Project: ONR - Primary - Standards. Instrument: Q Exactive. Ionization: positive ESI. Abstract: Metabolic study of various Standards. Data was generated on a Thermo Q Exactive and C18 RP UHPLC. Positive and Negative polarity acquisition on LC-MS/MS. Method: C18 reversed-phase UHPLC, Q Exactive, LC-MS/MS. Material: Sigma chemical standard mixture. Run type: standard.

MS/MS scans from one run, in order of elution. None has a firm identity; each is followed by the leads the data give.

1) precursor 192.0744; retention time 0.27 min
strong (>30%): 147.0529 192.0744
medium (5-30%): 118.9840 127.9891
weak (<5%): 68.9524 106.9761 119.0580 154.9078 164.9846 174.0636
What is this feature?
Likely formula C7H11N3O2 ([M+Na]+, ion C7H11N3NaO2+). Confidence 0.90.
Possible structures for C7H11N3O2 [M+Na]+ (probability): 1-Methyl-L-histidine, Cn1cnc(CC(N)C(=O)O)c1: 0.17 | Histidine methyl ester, COC(=O)C(N)Cc1c[nH]cn1: 0.08 | 3-methylhistidine, Cn1cncc1CC(N)C(=O)O: 0.04 | not listed: 0.71
Assigned peaks: 192.0744 = C7H11N3NaO2+ precursor | 174.0636 = C7H9N3NaO+ (loss of H2O) | 147.0529 = C6H8N2NaO+ (loss of CH3NO) | 119.0580 = C5H8N2Na+ (loss of C2H3NO2)

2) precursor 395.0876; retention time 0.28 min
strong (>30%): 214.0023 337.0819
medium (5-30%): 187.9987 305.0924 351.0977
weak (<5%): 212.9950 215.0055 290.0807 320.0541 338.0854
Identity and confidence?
Precursor loses CO2 to 351.0977. Candidate ion formulas, none certain: C12H19N4O9S+ 0.22.

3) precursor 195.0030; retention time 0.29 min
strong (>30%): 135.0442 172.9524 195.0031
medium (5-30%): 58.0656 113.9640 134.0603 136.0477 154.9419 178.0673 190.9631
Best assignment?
Composition C3H9NaO6P+; not identified further.

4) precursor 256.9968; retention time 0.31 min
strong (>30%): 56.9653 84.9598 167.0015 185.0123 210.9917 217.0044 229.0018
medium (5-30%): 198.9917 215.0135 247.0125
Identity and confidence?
Reads as calcium adduct ion (CaC8H9O7+). Confidence 0.89.

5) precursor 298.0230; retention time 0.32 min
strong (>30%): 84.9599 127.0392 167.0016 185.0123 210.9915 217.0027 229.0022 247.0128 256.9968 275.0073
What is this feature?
Unknown.

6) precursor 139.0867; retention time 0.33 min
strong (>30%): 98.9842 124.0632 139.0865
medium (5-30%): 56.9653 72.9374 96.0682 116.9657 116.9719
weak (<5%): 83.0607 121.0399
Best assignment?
Likely formula C7H10N2O ([M+H]+, ion C7H11N2O+).

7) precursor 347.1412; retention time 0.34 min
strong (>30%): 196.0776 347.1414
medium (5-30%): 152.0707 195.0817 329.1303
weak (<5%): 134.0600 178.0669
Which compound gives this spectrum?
Precursor loses H2O to 329.1303. Candidate ion formulas, none certain: C18H20FN2O4+ 0.60. If right, neutral C18H19FN2O4, [M+H]+. Assuming C18H20FN2O4+: fragments: 329.1303 C18H18FN2O3+, 196.0776 C10H11FNO2+, 195.0817 C11H12FO2+, 178.0669 C10H9FNO+, 152.0707 C8H10NO2+, 134.0600 C8H8NO+.

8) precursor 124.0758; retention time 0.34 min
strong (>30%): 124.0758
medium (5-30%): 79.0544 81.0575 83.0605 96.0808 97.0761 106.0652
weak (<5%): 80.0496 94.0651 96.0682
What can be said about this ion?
Likely formula C7H9NO ([M+H]+, ion C7H10NO+). Confidence 0.91.
Assigned peaks: 124.0758 = C7H10NO+ precursor | 106.0652 = C7H8N+ (loss of H2O) | 96.0808 = C6H10N+ (loss of CO) | 94.0651 = C6H8N+ (loss of CH2O) | 80.0496 = C5H6N+ (loss of C2H4O) | 79.0544 = C6H7+ (loss of CH3NO)

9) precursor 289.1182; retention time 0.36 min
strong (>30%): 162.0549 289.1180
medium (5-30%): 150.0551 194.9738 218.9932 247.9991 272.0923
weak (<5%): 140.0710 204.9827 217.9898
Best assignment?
Tentative composition C15H17N2O4+. Confidence 0.90.
Assigned peaks: 289.1180 = C15H17N2O4+ precursor | 272.0923 = C15H14NO4+ (loss of NH3) | 162.0549 = C9H8NO2+ | 150.0551 = C8H8NO2+ | 140.0710 = C7H10NO2+

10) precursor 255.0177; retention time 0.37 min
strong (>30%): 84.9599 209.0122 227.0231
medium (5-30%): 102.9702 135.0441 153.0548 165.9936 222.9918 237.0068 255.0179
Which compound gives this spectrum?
Reads as calcium adduct ion (CaC9H11O6+). Confidence 0.87.

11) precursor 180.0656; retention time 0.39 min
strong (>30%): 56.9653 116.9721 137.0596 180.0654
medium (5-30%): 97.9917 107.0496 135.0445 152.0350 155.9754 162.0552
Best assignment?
Likely formula C9H9NO3 ([M+H]+, ion C9H10NO3+).

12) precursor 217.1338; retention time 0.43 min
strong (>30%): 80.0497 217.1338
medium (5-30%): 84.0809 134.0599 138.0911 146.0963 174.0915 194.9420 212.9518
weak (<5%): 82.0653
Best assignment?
Likely formula C13H16N2O ([M+H]+, ion C13H17N2O+). Confidence 0.73.
Assigned peaks: 217.1338 = C13H17N2O+ precursor | 174.0915 = C11H12NO+ (loss of C2H5N) | 146.0963 = C10H12N+ (loss of C3H5NO) | 138.0911 = C8H12NO+ (loss of C5H5N) | 134.0599 = C8H8NO+ (loss of C5H9N) | 84.0809 = C5H10N+ | 82.0653 = C5H8N+ | 80.0497 = C5H6N+

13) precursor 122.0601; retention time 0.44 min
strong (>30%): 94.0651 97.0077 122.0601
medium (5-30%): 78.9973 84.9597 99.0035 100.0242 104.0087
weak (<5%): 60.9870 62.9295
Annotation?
Tentative composition C7H8NO+. The call may need more than this one scan.

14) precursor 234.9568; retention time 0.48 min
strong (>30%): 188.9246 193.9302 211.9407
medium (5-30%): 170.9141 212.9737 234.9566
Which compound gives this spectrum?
Reads as inorganic or metal-containing ion. Confidence 0.80.

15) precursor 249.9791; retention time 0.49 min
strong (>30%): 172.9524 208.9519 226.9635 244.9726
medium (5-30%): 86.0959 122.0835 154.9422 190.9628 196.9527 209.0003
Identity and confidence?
Reads as inorganic or metal-containing ion. Confidence 0.65.

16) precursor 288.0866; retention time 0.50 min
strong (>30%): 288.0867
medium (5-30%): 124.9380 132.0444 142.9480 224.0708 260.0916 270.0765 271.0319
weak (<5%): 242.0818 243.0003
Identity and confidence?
Precursor loses H2O to 270.0765, CO to 260.0916, CH2O2 to 242.0818, CH2O2 + H2O to 224.0708.

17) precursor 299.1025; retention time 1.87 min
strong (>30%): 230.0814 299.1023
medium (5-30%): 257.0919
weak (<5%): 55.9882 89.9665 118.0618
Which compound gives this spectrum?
Precursor loses C2H2O to 257.0919. Candidate ion formulas, none certain: C16H15N2O4+ 0.30.

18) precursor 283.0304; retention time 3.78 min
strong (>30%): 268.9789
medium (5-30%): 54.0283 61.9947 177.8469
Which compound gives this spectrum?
Reads as inorganic or metal-containing ion. Confidence 0.65.

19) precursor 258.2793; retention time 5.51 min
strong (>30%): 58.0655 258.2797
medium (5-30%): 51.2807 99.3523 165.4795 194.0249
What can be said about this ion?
Composition C16H36NO+; not identified further. A better scan would help confirm this. Confidence 0.96.
Assigned peaks: 258.2797 = C16H36NO+ precursor | 58.0655 = C3H8N+

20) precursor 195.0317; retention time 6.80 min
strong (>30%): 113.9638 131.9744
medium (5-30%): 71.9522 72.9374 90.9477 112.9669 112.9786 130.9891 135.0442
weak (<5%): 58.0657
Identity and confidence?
Reads as inorganic or metal-containing ion. Confidence 0.80.

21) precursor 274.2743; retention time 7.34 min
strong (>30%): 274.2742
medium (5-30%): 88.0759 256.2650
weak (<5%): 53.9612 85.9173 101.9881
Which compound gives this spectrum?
Likely formula C16H35NO2 ([M+H]+, ion C16H36NO2+).

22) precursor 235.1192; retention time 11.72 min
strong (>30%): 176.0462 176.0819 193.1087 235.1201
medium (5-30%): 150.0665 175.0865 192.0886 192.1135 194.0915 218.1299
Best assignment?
Likely formula C11H14N4O2 ([M+H]+, ion C11H15N4O2+). A better scan would help confirm this. Confidence 0.78.
Assigned peaks: 235.1201 = C11H15N4O2+ precursor | 193.1087 = C9H13N4O+ (loss of C2H2O) | 192.1135 = C10H14N3O+ (loss of HNCO) | 192.0886 = C10H12N2O2+• | 176.0819 = C9H10N3O+ (loss of C2H5NO) | 176.0462 = C8H6N3O2+ (loss of C3H9N) | 175.0865 = C10H11N2O+ (loss of CH4N2O) | 150.0665 = C7H8N3O+ (loss of C4H7NO)
